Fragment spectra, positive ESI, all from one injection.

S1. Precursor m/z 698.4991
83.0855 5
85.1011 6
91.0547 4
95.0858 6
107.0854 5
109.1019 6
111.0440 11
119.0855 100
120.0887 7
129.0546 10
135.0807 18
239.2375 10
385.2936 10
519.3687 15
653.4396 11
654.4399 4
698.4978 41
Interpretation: Neutral losses: C2H7N to 653.4396. Tentative formulas, best first: C42H68NO7+ (85% of fragment height). The first would be C42H67NO7 as [M+H]+. If C42H68NO7+: assigned ions: 653.4396 C40H61O7+, 519.3687 C31H51O6+, 385.2936 C22H41O5+, 239.2375 C16H31O+, 135.0807 C9H11O+, 129.0546 C6H9O3+, 119.0855 C9H11+, 111.0440 C6H7O2+, 109.1019 C8H13+, 107.0854 C8H11+, 95.0858 C7H11+, 91.0547 C7H7+, 85.1011 C6H13+, 83.0855 C6H11+. Retention 1146 s.

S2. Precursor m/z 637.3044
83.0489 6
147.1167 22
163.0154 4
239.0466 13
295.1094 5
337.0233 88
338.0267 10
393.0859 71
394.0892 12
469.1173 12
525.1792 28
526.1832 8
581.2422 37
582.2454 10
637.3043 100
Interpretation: Best ion formula, uncertain: C33H51O8P2+. Retention 941 s.
Structure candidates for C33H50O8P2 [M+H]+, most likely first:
0.47 CC(C)(C)c1ccc(OP2(=O)OCC3(CO2)COP(=O)(Oc2ccc(C(C)(C)C)cc2C(C)(C)C)OC3)c(C(C)(C)C)c1
0.53 something else
Peaks:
83.0489 C5H7O+
147.1167 C11H15+
163.0154 C5H8O4P+
239.0466 C11H12O4P+
295.1094 C15H20O4P+
337.0233 C11H15O8P2+
393.0859 C15H23O8P2+
469.1173 C21H27O8P2+
525.1792 C25H35O8P2+
581.2422 C29H43O8P2+ (C4H8 lost)
637.3043 C33H51O8P2+ (precursor)

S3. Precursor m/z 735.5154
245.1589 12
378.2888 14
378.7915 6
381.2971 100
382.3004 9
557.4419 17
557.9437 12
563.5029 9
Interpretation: Best ion formula, uncertain: C39H76O10P+. Retention 969 s.

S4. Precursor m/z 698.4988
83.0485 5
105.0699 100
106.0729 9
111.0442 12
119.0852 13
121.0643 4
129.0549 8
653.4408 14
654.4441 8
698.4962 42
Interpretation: Ion C42H68NO7+, likely [M+NH4]+ of C42H64O7; structure open. This scan alone may not settle the call. Retention 1178 s.
Structure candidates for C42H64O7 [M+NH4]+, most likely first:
0.34 CCCCCCCCCCCCCCCCCC(=O)OCC(O)C1OC(c2ccc(C)c(C)c2)OC2COC(c3ccc(C)c(C)c3)OC21
0.66 something else
Peaks:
83.0485 C5H7O+
105.0699 C8H9+
111.0442 C6H7O2+
119.0852 C9H11+
121.0643 C8H9O+
129.0549 C6H9O3+
653.4408 C40H61O7+ (C2H7N lost)
698.4962 C42H68NO7+ (precursor)

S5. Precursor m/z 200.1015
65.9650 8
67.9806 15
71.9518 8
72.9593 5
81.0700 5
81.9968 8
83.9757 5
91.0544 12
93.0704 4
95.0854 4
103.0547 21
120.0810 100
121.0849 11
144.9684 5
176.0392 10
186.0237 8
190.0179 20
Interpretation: No annotation. Retention 680 s.

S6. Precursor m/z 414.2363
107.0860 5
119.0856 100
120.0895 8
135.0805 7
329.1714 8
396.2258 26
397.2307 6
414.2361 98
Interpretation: Ion C21H33N3NaO4+, likely [M+Na]+ of C21H33N3O4; structure open. Class: Benzene and substituted derivatives. Another ion of the same compound would help confirm this. Retention 643 s.
Peaks:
107.0860 C8H11+
119.0856 C9H11+
135.0805 C9H11O+
329.1714 C18H26NaO4+ (C3H7N3 lost)
396.2258 C21H31N3NaO3+ (H2O lost)
414.2361 C21H33N3NaO4+ (precursor)

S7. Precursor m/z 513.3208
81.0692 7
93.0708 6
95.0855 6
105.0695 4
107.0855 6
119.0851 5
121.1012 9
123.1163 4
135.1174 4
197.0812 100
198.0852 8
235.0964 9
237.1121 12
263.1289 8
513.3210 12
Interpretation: Small ions: 121.1012 C9H13+, 107.0855 C8H11+, 95.0855 C7H11+, 81.0692 C6H9+. Retention 891 s.

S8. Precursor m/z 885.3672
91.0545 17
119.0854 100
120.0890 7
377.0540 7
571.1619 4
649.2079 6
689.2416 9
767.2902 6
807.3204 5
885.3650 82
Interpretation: Best ion formula, uncertain: C53H59O8P2+. This scan alone may not settle the call. Retention 1069 s.
Structure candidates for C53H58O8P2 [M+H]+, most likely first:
0.36 CC(C)(c1ccccc1)c1ccc(OP2(=O)OCC3(CO2)COP(=O)(Oc2ccc(C(C)(C)c4ccccc4)cc2C(C)(C)c2ccccc2)OC3)c(C(C)(C)c2ccccc2)c1
0.64 something else
Peaks:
91.0545 C7H7+
119.0854 C9H11+
377.0540 C14H19O8P2+
649.2079 C42H35O3P2+
689.2416 C38H43O8P2+
807.3204 C47H53O8P2+ (C6H6 lost)
885.3650 C53H59O8P2+ (precursor)

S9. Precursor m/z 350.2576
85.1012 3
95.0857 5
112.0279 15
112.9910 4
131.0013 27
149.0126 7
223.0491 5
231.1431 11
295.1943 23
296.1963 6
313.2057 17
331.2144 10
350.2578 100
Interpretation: Small ions: 95.0857 C7H11+, 85.1012 C6H13+. Retention 877 s.

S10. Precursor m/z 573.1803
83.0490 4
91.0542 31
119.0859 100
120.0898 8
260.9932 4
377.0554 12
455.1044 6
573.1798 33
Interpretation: Small ions: 119.0859 C9H11+, 91.0542 C7H7+. Retention 614 s.

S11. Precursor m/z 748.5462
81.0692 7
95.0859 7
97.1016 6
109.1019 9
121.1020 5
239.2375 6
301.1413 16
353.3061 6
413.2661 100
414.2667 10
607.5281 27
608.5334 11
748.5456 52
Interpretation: Best ion formula, uncertain: C40H79NO9P+. This scan alone may not settle the call. Retention 1066 s.
Peaks:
81.0692 C6H9+
95.0859 C7H11+
97.1016 C7H13+
109.1019 C8H13+
121.1020 C9H13+
239.2375 C16H31O+
301.1413 C11H26O7P+
353.3061 C22H41O3+
413.2661 C19H42O7P+
607.5281 C38H71O5+
748.5456 C40H79NO9P+ (precursor)

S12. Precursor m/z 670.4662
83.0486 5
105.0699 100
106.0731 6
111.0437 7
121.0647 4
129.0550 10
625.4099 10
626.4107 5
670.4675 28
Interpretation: Ion C40H64NO7+, likely [M+NH4]+ of C40H60O7; structure open. This scan alone may not settle the call. Retention 1132 s.
Peaks:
83.0486 C5H7O+
105.0699 C8H9+
111.0437 C6H7O2+
121.0647 C8H9O+
129.0550 C6H9O3+
625.4099 C38H57O7+ (C2H7N lost)
670.4675 C40H64NO7+ (precursor)

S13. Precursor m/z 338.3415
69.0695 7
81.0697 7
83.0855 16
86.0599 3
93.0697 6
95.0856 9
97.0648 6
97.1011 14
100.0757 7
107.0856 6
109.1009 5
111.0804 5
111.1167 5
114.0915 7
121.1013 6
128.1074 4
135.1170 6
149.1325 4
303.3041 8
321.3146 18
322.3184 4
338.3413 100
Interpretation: Ion C22H44NO+, likely [M+H]+ of C22H43NO; structure open. Class: Fatty Acyls. Retention 1065 s.
Peaks:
69.0695 C5H9+
81.0697 C6H9+
83.0855 C6H11+
86.0599 C4H8NO+
93.0697 C7H9+
95.0856 C7H11+
97.0648 C6H9O+
97.1011 C7H13+
100.0757 C5H10NO+
107.0856 C8H11+
109.1009 C8H13+
111.0804 C7H11O+
111.1167 C8H15+
114.0915 C6H12NO+
121.1013 C9H13+
128.1074 C7H14NO+
135.1170 C10H15+
149.1325 C11H17+
303.3041 C22H39+ (H2O + NH3 lost)
321.3146 C22H41O+ (NH3 lost)
338.3413 C22H44NO+ (precursor)

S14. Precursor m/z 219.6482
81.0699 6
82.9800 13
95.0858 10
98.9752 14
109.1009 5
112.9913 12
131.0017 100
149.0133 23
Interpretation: Unassigned. Retention 970 s.

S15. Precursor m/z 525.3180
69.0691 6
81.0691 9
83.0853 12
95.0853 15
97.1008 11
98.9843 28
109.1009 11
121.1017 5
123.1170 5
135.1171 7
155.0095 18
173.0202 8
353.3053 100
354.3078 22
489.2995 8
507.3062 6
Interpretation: Ion C25H50O9P+, likely [M+H]+ of C25H49O9P; structure open. Class: Glycerophospholipids. Retention 761 s.
Peaks:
69.0691 C5H9+
81.0691 C6H9+
83.0853 C6H11+
95.0853 C7H11+
97.1008 C7H13+
98.9843 H4O4P+
109.1009 C8H13+
121.1017 C9H13+
123.1170 C9H15+
135.1171 C10H15+
155.0095 C3H8O5P+
173.0202 C3H10O6P+
353.3053 C22H41O3+
507.3062 C25H48O8P+ (H2O lost)

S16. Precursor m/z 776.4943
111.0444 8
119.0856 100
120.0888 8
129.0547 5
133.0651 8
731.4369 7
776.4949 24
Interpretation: Small ions: 129.0547 C6H9O3+, 119.0856 C9H11+, 111.0444 C6H7O2+. Retention 1153 s.

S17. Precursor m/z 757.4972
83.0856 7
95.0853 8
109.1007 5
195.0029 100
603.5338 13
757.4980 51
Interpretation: Ion C39H75NaO10P+, likely [M+Na]+ of C39H75O10P; structure open. Class: Glycerophospholipids. Retention 995 s.
Peaks:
83.0856 C6H11+
95.0853 C7H11+
109.1007 C8H13+
195.0029 C3H9NaO6P+
603.5338 C37H72NaO4+
757.4980 C39H75NaO10P+ (precursor)

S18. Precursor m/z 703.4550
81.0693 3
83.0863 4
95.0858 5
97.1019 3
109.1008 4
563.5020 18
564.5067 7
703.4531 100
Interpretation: Best ion formula, uncertain: C42H64NaO7+. Another ion of the same compound would help confirm this. Retention 1189 s.

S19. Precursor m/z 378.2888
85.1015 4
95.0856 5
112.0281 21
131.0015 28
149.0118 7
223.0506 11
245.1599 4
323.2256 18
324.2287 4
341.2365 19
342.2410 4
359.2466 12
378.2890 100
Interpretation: Small ions: 95.0856 C7H11+, 85.1015 C6H13+. Retention 972 s.

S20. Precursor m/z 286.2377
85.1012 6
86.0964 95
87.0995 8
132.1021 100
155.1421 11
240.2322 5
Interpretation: [M+H]+ of C16H31NO3; a weak lead is 2-(decanoylamino)hexanoic acid, CCCCCCCCCC(=O)NC(CCCC)C(=O)O or something close to it. Class: Carboxylic acids and derivatives. Retention 668 s.
Structure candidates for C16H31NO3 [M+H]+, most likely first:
0.30 Leu-C10:0, CCCCCCCCCC(=O)NC(CC(C)C)C(=O)O
0.04 2-(decanoylamino)hexanoic acid, CCCCCCCCCC(=O)NC(CCCC)C(=O)O
0.03 2-(decanoylamino)-3-methylpentanoic acid, CCCCCCCCCC(=O)NC(C(=O)O)C(C)CC (in silico)
0.63 something else
Peaks:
85.1012 C6H13+
86.0964 C5H12N+
132.1021 C6H14NO2+
155.1421 C10H19O+
240.2322 C15H30NO+ (CH2O2 lost)

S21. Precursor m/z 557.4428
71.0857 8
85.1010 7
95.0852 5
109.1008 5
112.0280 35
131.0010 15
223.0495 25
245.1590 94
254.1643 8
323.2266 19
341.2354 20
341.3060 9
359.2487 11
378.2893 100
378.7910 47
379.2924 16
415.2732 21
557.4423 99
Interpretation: Small ions: 109.1008 C8H13+, 95.0852 C7H11+, 85.1010 C6H13+, 71.0857 C5H11+. Retention 970 s.

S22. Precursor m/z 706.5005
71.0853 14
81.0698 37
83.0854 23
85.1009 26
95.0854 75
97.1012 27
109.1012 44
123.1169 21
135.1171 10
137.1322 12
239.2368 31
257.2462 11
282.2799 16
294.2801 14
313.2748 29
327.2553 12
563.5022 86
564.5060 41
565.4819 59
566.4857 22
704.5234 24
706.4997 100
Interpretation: Tentatively the lipid PE 32:1;O (C37H72NO9P, [M+H]+). Retention 1148 s.
Peaks:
71.0853 C5H11+
81.0698 C6H9+
83.0854 C6H11+
85.1009 C6H13+
95.0854 C7H11+
97.1012 C7H13+
109.1012 C8H13+
123.1169 C9H15+
135.1171 C10H15+
137.1322 C10H17+
239.2368 C16H31O+
282.2799 C18H36NO+
294.2801 C19H36NO+
313.2748 C19H37O3+
327.2553 C22H33NO+•
563.5022 C36H67O4+
565.4819 C35H65O5+
706.4997 C37H73NO9P+ (precursor)

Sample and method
Source: Burkholderia
Mass spectrometer: impact
This injection: strain: Burkholderia cenocepacia C5424; extract: ethyl acetate; medium: LB; time: 24 h
Dataset: Burkholderia trimethoprim LB
Accession: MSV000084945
